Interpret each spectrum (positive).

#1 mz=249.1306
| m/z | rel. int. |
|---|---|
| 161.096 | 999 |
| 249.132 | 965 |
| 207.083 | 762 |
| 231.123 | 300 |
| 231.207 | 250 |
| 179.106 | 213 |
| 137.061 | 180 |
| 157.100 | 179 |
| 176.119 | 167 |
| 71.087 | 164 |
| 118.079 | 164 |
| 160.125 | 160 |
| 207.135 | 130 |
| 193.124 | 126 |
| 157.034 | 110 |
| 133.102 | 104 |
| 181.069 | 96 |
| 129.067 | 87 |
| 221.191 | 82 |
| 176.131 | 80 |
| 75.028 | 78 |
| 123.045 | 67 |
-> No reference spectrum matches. Ranked ion formulas (unconfirmed): C15H21OS+ 0.42. Neutral losses: H2O to 231.123. Small ions: 133.102 C10H13+. RT 23.7 min.

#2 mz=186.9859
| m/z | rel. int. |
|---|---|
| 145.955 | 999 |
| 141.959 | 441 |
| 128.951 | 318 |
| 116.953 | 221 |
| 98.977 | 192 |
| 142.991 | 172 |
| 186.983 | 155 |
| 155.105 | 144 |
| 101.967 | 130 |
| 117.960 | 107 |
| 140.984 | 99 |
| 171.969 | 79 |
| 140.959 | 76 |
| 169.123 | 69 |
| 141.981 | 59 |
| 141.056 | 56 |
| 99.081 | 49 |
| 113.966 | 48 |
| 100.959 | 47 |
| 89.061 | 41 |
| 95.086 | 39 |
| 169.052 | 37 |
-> Likely inorganic or metal-containing ion. RT 23.8 min.

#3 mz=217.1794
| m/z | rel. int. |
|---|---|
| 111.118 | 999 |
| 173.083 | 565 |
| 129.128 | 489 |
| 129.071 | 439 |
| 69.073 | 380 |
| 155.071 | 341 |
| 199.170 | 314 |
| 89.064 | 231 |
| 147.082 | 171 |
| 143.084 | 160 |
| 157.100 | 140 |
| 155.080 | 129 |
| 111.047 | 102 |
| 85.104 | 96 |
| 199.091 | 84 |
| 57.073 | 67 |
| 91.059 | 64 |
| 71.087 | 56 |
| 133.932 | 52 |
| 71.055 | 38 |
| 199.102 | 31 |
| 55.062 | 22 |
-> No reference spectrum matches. No confident formula. Neutral losses: H2O to 199.170. Small ions: 111.118 C8H15+. RT 23.8 min.

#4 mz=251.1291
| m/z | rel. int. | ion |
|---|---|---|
| 139.040 | 999 | C7H7O3+ loss of C7H12O |
| 121.029 | 329 | C7H5O2+ loss of C7H14O2 |
| 251.132 | 294 |  |
| 149.024 | 257 | C8H5O3+ loss of C6H14O |
| 233.136 | 237 |  |
| 177.054 | 227 | C10H9O3+ loss of C4H10O |
| 195.102 | 101 | C11H15O3+ loss of C3H4O |
| 233.218 | 62 |  |
| 233.163 | 59 |  |
| 163.079 | 59 |  |
| 233.194 | 58 |  |
| 178.099 | 48 |  |
| 163.117 | 45 |  |
| 209.087 | 40 |  |
| 233.063 | 40 |  |
| 209.936 | 33 |  |
| 174.993 | 30 |  |
| 191.915 | 27 |  |
| 120.056 | 23 |  |
-> C14H19O4+; most likely C14H18O4 as [M+H]+. No structure assigned. RT 23.8 min.

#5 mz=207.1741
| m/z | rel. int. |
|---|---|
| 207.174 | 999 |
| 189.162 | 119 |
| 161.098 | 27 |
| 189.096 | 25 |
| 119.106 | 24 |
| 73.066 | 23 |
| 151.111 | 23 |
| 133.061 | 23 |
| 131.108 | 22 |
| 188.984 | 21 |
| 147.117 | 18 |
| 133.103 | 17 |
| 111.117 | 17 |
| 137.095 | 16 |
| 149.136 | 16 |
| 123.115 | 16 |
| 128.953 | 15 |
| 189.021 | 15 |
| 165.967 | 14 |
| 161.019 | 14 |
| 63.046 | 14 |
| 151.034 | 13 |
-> Tentative composition C14H23O+. RT 23.8 min.

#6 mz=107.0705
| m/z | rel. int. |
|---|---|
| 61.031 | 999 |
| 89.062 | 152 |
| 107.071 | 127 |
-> C4H11O3+; most likely C4H10O3 as [M+H]+. No structure assigned. Much of the strong signal is not assigned to this ion. RT 23.8 min.

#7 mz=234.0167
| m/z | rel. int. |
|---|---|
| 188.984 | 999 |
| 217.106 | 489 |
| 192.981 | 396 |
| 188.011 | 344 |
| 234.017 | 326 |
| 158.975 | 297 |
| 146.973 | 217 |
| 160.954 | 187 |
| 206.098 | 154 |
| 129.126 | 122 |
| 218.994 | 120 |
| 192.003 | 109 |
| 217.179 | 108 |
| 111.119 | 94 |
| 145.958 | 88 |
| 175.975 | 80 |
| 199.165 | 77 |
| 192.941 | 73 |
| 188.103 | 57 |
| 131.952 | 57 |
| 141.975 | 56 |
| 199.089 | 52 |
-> Likely inorganic or metal-containing ion. RT 23.8 min.

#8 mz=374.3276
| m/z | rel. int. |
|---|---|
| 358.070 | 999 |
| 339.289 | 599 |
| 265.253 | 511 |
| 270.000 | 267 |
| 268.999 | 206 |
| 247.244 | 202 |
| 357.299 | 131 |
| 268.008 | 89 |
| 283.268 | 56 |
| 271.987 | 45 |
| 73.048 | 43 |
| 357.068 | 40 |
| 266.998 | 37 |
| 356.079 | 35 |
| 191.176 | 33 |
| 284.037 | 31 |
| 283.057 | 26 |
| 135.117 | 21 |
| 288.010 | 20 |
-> The ion is C21H44NO4+. Much of the strong signal is not assigned to this ion. RT 23.9 min.

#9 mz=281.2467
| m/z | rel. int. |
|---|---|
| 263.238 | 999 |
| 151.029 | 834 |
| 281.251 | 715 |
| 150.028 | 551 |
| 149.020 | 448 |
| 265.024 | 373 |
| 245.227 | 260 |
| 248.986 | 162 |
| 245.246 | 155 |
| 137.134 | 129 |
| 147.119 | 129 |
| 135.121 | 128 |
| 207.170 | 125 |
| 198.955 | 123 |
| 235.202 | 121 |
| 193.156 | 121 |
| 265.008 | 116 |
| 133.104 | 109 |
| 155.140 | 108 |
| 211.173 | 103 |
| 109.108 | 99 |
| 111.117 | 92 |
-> Tentative composition C18H33O2+. RT 24.0 min.

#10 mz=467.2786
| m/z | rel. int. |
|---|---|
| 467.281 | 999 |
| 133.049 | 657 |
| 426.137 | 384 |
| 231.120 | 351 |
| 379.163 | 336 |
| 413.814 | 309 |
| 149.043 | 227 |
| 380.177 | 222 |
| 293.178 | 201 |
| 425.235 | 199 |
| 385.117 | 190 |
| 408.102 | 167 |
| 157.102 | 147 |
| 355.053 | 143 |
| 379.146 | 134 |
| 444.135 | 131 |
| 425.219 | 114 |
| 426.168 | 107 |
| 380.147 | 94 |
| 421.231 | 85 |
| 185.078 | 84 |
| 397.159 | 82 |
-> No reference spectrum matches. No confident formula. Neutral losses: C3H6 to 425.235. Small ions: 157.102 C12H13+. RT 24.1 min.

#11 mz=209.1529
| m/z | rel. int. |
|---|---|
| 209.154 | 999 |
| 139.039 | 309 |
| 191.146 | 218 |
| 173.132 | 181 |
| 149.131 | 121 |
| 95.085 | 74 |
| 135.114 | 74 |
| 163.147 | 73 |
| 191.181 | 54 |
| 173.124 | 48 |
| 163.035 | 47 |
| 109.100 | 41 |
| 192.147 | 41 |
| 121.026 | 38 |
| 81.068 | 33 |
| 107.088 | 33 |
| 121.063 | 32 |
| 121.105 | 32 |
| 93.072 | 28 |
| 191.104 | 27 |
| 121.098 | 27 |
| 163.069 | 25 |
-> The ion is C13H21O2+. Another ion of the same compound would help confirm this. RT 24.5 min.

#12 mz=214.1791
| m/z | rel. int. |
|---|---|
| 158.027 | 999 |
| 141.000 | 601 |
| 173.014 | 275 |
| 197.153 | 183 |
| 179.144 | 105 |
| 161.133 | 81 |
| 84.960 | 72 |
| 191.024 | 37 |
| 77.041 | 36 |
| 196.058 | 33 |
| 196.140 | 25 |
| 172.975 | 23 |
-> Tentative composition C12H24NO2+. This spectrum alone may not be enough to confirm it. Much of the strong signal is not assigned to this ion. RT 24.5 min.

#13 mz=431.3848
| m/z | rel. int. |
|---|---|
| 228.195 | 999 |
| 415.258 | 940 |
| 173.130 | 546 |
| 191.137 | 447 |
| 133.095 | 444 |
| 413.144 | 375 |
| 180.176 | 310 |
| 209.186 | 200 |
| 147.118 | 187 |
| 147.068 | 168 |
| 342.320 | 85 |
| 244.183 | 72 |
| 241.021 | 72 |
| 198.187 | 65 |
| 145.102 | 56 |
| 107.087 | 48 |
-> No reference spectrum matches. No confident formula. Small ions: 147.118 C11H15+, 145.102 C11H13+. RT 24.5 min.

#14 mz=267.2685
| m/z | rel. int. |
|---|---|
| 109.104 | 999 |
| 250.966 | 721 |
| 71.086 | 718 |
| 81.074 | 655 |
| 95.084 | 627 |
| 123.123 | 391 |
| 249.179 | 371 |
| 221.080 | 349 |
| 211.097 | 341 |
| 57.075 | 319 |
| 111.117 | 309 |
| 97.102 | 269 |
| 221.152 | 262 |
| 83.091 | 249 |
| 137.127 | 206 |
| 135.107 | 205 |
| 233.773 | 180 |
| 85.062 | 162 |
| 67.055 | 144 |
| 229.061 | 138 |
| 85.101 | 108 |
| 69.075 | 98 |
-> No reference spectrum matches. No confident formula. Small ions: 111.117 C8H15+, 97.102 C7H13+, 85.101 C6H13+, 71.086 C5H11+, 67.055 C5H7+. RT 24.5 min.

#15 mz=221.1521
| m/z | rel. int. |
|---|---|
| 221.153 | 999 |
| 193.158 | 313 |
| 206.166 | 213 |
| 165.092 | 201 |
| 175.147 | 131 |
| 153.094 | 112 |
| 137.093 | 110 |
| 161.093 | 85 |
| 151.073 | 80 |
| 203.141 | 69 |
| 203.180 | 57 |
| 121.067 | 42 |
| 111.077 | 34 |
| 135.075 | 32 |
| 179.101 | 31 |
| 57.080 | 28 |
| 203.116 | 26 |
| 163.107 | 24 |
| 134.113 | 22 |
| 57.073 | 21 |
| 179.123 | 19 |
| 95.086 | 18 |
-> The ion is C14H21O2+. A better scan would help confirm this. RT 24.7 min.

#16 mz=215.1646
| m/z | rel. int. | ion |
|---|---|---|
| 127.111 | 999 | C8H15O+ loss of C4H8O2 |
| 197.156 | 394 | C12H21O2+ loss of H2O |
| 159.025 | 140 |  |
| 157.031 | 131 |  |
| 109.101 | 130 | C8H13+ loss of C4H10O3 |
| 151.147 | 129 | C11H19+ loss of CH2O2 + H2O |
| 173.016 | 92 |  |
| 158.022 | 79 |  |
| 159.032 | 77 |  |
| 84.960 | 72 |  |
| 129.003 | 70 |  |
| 139.115 | 62 |  |
| 95.087 | 61 | C7H11+ loss of C5H12O3 |
| 89.064 | 49 |  |
| 85.065 | 48 | C5H9O+ loss of C7H14O2 |
| 71.051 | 48 |  |
| 161.140 | 44 |  |
| 142.007 | 42 |  |
| 197.086 | 37 |  |
| 197.113 | 37 |  |
| 179.177 | 35 |  |
| 98.985 | 35 |  |
-> C12H23O3+; most likely C12H22O3 as [M+H]+. No structure assigned. RT 24.7 min.
Ranked candidates for C12H22O3 [M+H]+: (3-methyloxiran-2-yl)methyl octanoate, CCCCCCCC(=O)OCC1OC1C (0.14); 9-keto lauric acid, CCCC(=O)CCCCCCCC(=O)O (0.04); (2,4,4-trimethyloxolan-2-yl)methyl 2-methylpropanoate, CC(C)C(=O)OCC1(C)CC(C)(C)CO1 (0.03); something else (0.79)

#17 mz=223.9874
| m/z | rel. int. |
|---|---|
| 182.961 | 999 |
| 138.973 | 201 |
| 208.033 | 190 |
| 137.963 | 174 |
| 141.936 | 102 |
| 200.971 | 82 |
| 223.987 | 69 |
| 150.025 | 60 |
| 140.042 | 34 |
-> Likely inorganic or metal-containing ion. RT 24.8 min.

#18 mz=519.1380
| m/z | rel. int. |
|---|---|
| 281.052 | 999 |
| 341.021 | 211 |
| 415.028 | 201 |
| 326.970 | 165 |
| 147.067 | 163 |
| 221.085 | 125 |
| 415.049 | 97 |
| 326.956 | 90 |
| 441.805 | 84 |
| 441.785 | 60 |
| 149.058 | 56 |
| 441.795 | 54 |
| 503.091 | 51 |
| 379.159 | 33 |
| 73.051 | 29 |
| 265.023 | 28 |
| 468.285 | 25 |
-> Likely siloxane background ion. RT 24.8 min.

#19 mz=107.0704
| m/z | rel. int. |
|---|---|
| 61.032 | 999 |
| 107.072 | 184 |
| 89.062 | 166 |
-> C4H11O3+; most likely C4H10O3 as [M+H]+. No structure assigned. Much of the strong signal is not assigned to this ion. RT 24.8 min.

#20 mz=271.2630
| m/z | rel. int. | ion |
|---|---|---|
| 271.263 | 999 | C17H35O2+ precursor |
| 229.215 | 340 | C14H29O2+ loss of C3H6 |
| 253.213 | 95 |  |
| 103.073 | 49 |  |
| 188.983 | 38 |  |
| 229.989 | 34 |  |
| 253.118 | 33 |  |
| 71.088 | 28 |  |
| 253.171 | 27 |  |
| 217.158 | 25 |  |
| 207.174 | 24 |  |
| 197.035 | 23 |  |
| 183.134 | 23 |  |
| 131.107 | 19 | C7H15O2+ loss of C10H20 |
| 225.072 | 19 |  |
| 217.189 | 18 |  |
| 203.083 | 18 |  |
| 191.999 | 17 |  |
| 184.039 | 17 |  |
| 183.194 | 17 |  |
| 95.088 | 16 |  |
| 57.072 | 16 |  |
-> C17H35O2+; most likely C17H34O2 as [M+H]+. No structure assigned. RT 24.9 min.
Ranked candidates for C17H34O2 [M+H]+: Isopropyl myristate, CCCCCCCCCCCCCC(=O)OC(C)C (0.46); Propyl tetradecanoate, CCCCCCCCCCCCCC(=O)OCCC (0.06); something else (0.48)

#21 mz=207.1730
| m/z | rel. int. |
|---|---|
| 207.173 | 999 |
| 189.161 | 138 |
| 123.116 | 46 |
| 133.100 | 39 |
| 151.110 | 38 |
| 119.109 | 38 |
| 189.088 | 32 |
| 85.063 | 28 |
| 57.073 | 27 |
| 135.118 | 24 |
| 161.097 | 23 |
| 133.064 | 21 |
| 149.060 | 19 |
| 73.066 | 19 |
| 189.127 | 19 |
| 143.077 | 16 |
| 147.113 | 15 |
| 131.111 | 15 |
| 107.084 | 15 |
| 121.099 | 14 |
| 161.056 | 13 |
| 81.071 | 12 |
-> Tentative composition C14H23O+. RT 24.9 min.

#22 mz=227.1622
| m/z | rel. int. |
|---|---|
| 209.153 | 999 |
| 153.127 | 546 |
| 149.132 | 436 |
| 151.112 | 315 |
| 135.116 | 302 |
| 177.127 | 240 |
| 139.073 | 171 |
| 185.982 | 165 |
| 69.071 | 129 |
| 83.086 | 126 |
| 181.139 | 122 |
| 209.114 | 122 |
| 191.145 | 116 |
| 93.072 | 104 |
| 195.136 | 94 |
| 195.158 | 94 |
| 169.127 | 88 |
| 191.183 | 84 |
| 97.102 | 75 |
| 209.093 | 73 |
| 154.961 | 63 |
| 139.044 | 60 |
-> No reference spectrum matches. Ranked ion formulas (unconfirmed): C13H23O3+ 0.90. Under C13H23O3+: main product ions: 209.153 C13H21O2+, 191.145 C13H19O+, 177.127 C12H17O+, 153.127 C10H17O+, 151.112 C10H15O+, 149.132 C11H17+, 135.116 C10H15+, 97.102 C7H13+, 83.086 C6H11+, 69.071 C5H9+. Neutral losses: H2O to 209.153. RT 24.9 min.

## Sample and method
MS platform: TripleTOF 5600
Run type: pooled QC
Method: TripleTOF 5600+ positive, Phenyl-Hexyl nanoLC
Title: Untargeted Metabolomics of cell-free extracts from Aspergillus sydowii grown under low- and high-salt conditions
